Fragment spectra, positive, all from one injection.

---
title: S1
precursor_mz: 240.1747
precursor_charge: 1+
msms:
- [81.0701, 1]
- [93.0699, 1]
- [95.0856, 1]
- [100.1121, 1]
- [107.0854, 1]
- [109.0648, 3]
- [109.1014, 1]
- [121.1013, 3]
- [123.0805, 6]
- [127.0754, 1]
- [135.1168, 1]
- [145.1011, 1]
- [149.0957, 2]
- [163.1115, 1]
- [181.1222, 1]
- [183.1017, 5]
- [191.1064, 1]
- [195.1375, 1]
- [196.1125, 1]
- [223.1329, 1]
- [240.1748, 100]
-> Small ions: 145.1011 C11H13+, 135.1168 C10H15+, 121.1013 C9H13+, 109.1014 C8H13+, 107.0854 C8H11+, 95.0856 C7H11+, 93.0699 C7H9+, 81.0701 C6H9+. Retention time: 463 s.

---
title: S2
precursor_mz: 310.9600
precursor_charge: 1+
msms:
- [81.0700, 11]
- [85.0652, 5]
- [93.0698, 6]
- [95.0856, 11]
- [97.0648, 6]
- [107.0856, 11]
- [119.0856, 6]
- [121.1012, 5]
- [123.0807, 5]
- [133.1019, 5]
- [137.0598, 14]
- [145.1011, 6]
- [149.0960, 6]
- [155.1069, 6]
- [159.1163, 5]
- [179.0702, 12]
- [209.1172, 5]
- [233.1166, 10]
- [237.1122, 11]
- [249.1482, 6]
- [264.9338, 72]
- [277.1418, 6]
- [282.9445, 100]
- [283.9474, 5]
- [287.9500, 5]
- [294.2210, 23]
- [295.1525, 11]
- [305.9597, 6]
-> Small ions: 107.0856 C8H11+, 95.0856 C7H11+, 93.0698 C7H9+, 81.0700 C6H9+. Retention time: 451 s.

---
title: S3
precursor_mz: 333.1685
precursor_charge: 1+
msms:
- [81.0704, 12, "C6H9+"]
- [91.0544, 9, "C7H7+"]
- [107.0856, 15, "C8H11+"]
- [109.0650, 8, "C7H9O+"]
- [109.1014, 16, "C8H13+"]
- [119.0859, 15, "C9H11+"]
- [121.9661, 20]
- [123.0805, 9, "C8H11O+"]
- [133.1015, 15, "C10H13+"]
- [137.0962, 7, "C9H13O+"]
- [152.0107, 17, "C7H4O4+•"]
- [157.1017, 9, "C12H13+"]
- [159.1171, 9, "C12H15+"]
- [171.1172, 17, "C13H15+"]
- [173.1333, 8, "C13H17+"]
- [174.9526, 18]
- [199.1118, 8, "C14H15O+"]
- [213.1294, 12]
- [227.1433, 8, "C16H19O+"]
- [265.9001, 15]
- [269.1535, 15, "C18H21O2+ (CH2O2 + H2O lost)"]
- [286.9397, 18]
- [287.1637, 21, "C18H23O3+ (CH2O2 lost)"]
- [289.1440, 8, "C17H21O4+ (C2H4O lost)"]
- [297.1493, 9, "C19H21O3+ (2 H2O lost)"]
- [315.1584, 25, "C19H23O4+ (H2O lost)"]
- [315.1945, 8]
- [333.1677, 100, "precursor"]
-> Ion C19H25O5+, likely [M+H]+ of C19H24O5; structure open. Retention time: 450 s.

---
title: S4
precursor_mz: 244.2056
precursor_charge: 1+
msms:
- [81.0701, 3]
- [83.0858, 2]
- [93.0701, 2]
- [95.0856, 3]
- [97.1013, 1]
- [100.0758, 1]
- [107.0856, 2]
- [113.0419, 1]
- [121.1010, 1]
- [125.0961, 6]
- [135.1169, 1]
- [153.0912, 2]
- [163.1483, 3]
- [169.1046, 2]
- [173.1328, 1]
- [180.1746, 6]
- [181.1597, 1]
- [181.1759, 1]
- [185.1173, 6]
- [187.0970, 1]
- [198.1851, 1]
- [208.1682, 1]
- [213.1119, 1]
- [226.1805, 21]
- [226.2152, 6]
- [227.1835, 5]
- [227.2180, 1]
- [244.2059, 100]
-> Ion C17H26N+, likely [M+H]+ of C17H25N; structure open. Retention time: 448 s.

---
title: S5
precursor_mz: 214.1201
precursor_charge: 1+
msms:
- [79.0545, 5, "C6H7+"]
- [81.0702, 27, "C6H9+"]
- [83.0858, 5, "C6H11+"]
- [91.0542, 9, "C7H7+"]
- [93.0701, 4, "C7H9+"]
- [95.0855, 24, "C7H11+"]
- [97.0652, 5, "C6H9O+"]
- [100.1122, 10, "C6H14N+"]
- [102.0007, 5]
- [105.0702, 9, "C8H9+"]
- [107.0855, 4, "C8H11+"]
- [109.0650, 4, "C7H9O+"]
- [109.1012, 12, "C8H13+"]
- [119.0858, 13, "C9H11+ (C3H6NNaO lost)"]
- [121.1012, 14, "C9H13+ (C3H4NNaO lost)"]
- [123.1167, 5, "C9H15+ (C3H2NNaO lost)"]
- [137.0960, 5, "C9H13O+ (C3H4NNa lost)"]
- [137.1326, 4, "C10H17+ (C2NNaO lost)"]
- [141.0903, 5]
- [147.1168, 13, "C11H15+ (CH2NNaO lost)"]
- [165.1276, 8, "C11H17O+ (CNNa lost)"]
- [165.1637, 4]
- [169.1010, 5]
- [182.1542, 15]
- [187.1118, 4]
- [197.0961, 5]
- [197.1534, 10]
- [214.1201, 100, "precursor"]
-> Ion formula probably C12H17NNaO+. Retention time: 459 s.

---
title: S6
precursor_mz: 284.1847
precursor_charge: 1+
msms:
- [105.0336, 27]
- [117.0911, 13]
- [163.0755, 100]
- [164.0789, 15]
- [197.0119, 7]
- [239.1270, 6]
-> Ion formula probably C15H26NO4+. Some main peaks are unassigned, so the spectrum may be mixed. Retention time: 454 s.

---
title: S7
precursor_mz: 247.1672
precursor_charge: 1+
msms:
- [124.0870, 100, "C6H10N3+"]
- [125.0906, 10]
- [156.0809, 7]
- [158.1178, 5]
- [229.1228, 5]
- [247.1709, 5]
-> Ion formula probably C12H19N6+. This scan alone may not settle the call. Retention time: 460 s.

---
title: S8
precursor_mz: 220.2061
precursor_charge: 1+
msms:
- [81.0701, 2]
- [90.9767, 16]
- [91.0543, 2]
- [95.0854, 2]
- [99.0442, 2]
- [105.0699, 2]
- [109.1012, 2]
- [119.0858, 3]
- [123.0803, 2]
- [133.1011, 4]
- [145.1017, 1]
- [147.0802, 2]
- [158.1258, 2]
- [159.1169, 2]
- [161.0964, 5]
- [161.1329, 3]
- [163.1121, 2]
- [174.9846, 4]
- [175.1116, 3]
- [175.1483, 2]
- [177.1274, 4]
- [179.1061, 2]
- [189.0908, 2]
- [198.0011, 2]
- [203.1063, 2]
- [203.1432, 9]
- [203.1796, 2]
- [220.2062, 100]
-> Ion formula probably C15H26N+. Retention time: 473 s.

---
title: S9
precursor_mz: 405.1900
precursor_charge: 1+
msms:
- [81.0699, 5, "C6H9+"]
- [83.0495, 5, "C5H7O+"]
- [87.0445, 5, "C4H7O2+"]
- [91.0544, 5, "C7H7+"]
- [93.0699, 5, "C7H9+"]
- [95.0855, 5, "C7H11+"]
- [97.0648, 4, "C6H9O+"]
- [107.0857, 7, "C8H11+"]
- [119.0857, 6, "C9H11+"]
- [133.1014, 6, "C10H13+"]
- [135.0801, 4, "C9H11O+"]
- [149.0595, 4, "C9H9O2+"]
- [149.0965, 5, "C10H13O+"]
- [157.1018, 4, "C12H13+"]
- [171.1176, 4, "C13H15+"]
- [214.1203, 100]
- [214.1416, 4]
- [215.1241, 11]
- [343.1915, 5, "C21H27O4+ (CH2O3 lost)"]
- [359.1868, 6, "C21H27O5+ (CH2O2 lost)"]
- [371.1867, 6]
- [387.1800, 6, "C22H27O6+ (H2O lost)"]
- [389.1963, 4]
- [405.1891, 50, "precursor"]
-> Ion formula probably C22H29O7+. Retention time: 463 s.

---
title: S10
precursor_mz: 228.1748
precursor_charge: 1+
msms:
- [81.0699, 1, "C6H9+"]
- [83.0493, 1]
- [83.0858, 1, "C6H11+"]
- [84.9597, 1]
- [93.0699, 1, "C7H9+"]
- [95.0856, 2, "C7H11+"]
- [100.1122, 1, "C6H14N+"]
- [101.1154, 1]
- [109.1012, 1, "C8H13+"]
- [123.1169, 1, "C9H15+"]
- [128.9505, 2]
- [133.1013, 2, "C10H13+ (C6H9N lost)"]
- [141.0549, 1]
- [146.9619, 1]
- [155.0706, 2]
- [157.0885, 1, "C11H11N+•"]
- [163.9404, 3]
- [169.1011, 1, "C13H13+ (C3H9N lost)"]
- [171.1039, 2, "C12H13N+•"]
- [177.0191, 1]
- [179.1068, 1]
- [181.9510, 2]
- [183.1168, 2, "C14H15+ (C2H7N lost)"]
- [185.1195, 1, "C13H15N+•"]
- [186.9563, 1]
- [187.1116, 1]
- [211.1319, 1]
- [228.1748, 100, "precursor"]
-> Ion formula probably C16H22N+. Retention time: 463 s.

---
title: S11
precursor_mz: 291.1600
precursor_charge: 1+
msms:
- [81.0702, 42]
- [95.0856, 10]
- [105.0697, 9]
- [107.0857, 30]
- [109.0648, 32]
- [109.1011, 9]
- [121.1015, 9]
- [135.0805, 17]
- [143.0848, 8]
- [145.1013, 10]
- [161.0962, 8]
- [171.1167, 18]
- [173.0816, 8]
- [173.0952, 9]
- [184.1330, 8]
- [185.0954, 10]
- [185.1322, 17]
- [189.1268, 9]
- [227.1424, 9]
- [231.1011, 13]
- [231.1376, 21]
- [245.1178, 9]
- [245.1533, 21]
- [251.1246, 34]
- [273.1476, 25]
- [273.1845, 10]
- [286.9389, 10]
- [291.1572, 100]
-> Losses from the precursor: C2H6O to 245.1178, C6H10O4 to 145.1013. Small ions: 171.1167 C13H15+, 145.1013 C11H13+, 121.1015 C9H13+, 109.1011 C8H13+, 107.0857 C8H11+, 105.0697 C8H9+, 95.0856 C7H11+, 81.0702 C6H9+. Retention time: 449 s.

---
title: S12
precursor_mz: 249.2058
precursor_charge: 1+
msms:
- [81.0702, 5, "C6H9+"]
- [93.0700, 6, "C7H9+"]
- [97.1014, 5, "C7H13+"]
- [99.0805, 10, "C6H11O+"]
- [101.0962, 31, "C6H13O+"]
- [107.0854, 11, "C8H11+"]
- [115.0755, 6, "C6H11O2+"]
- [115.1118, 45, "C7H15O+"]
- [116.1152, 5]
- [117.0910, 100, "C6H13O2+"]
- [118.0942, 9]
- [121.1012, 6, "C9H13+"]
- [122.1091, 13]
- [133.1016, 4, "C10H13+"]
- [168.9511, 6]
- [173.1537, 23, "C10H21O2+ (C3H8O2 lost)"]
- [174.1572, 4]
- [175.1333, 6, "C9H19O3+ (C4H10O lost)"]
- [189.0919, 4]
- [226.9544, 4]
- [231.1380, 5]
- [233.1886, 7]
- [249.2064, 4, "precursor"]
-> Ion C13H29O4+, likely [M+H]+ of C13H28O4; structure open. Retention time: 472 s.

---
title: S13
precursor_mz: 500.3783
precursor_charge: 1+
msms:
- [99.0804, 5, "C6H11O+"]
- [115.0754, 9, "C6H11O2+"]
- [117.0911, 100, "C6H13O2+"]
- [175.1330, 46, "C9H19O3+"]
- [233.1747, 13, "C12H25O4+"]
- [447.3471, 7]
- [483.3524, 6, "C24H51O9+ (NH3 lost)"]
-> Likely PPG (8), CC(O)COC(C)COC(C)COC(C)COC(C)COC(C)COC(C)COC(C)CO (C24H50O9, [M+NH4]+). Retention time: 457 s.
Ranked candidates for C24H50O9 [M+NH4]+: PPG (8), CC(O)COC(C)COC(C)COC(C)COC(C)COC(C)COC(C)COC(C)CO (76%) | OCCCOCCCOCCCOCCCOCCCOCCCOCCCOCCCO (5%) | CC(O)COC(C)COC(C)COC(C)COCC(C)OCC(C)OCC(C)OCC(C)O (4%) | none of these (15%)

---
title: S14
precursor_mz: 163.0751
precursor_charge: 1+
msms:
- [105.0335, 100, "C7H5O+ (C3H6O lost)"]
- [106.0367, 10]
- [163.0754, 26, "precursor"]
-> Ion C10H11O2+, likely [M+H]+ of C10H10O2; structure open. Retention time: 450 s.
Ranked candidates for C10H10O2 [M+H]+: Allyl benzoate, C=CCOC(=O)c1ccccc1 (13%) | Benzoylacetone, CC(=O)CC(=O)c1ccccc1 (13%) | 1-(7-methoxycyclohepta-1,3,4,6-tetraen-1-yl)ethanone, COC1=CC=C=CC=C1C(C)=O (13%) | none of these (61%)

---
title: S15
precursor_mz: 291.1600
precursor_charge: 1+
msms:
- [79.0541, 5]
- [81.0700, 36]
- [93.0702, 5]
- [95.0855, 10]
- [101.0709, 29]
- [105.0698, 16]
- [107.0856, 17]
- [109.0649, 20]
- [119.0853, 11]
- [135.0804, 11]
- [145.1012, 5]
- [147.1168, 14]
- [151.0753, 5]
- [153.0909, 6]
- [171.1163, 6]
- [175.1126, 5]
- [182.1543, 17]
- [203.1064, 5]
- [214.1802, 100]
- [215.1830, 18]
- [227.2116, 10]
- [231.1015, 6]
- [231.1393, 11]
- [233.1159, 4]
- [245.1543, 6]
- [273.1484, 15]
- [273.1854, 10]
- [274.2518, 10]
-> Ion C17H23O4+, likely [M+H]+ of C17H22O4; structure open. Retention time: 459 s.

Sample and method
Source given for the study: environmental samples
Mass spectrometer: Q Exactive
Study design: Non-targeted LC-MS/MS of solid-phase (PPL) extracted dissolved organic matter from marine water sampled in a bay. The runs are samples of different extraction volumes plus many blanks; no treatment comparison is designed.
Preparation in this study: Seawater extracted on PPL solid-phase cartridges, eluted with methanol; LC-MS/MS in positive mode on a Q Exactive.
Material: seawater dissolved organic matter
Method: positive mode
Extract: PPL solid-phase extraction
Project: Marine DOM Hawaii K-Bay Survey
Accession: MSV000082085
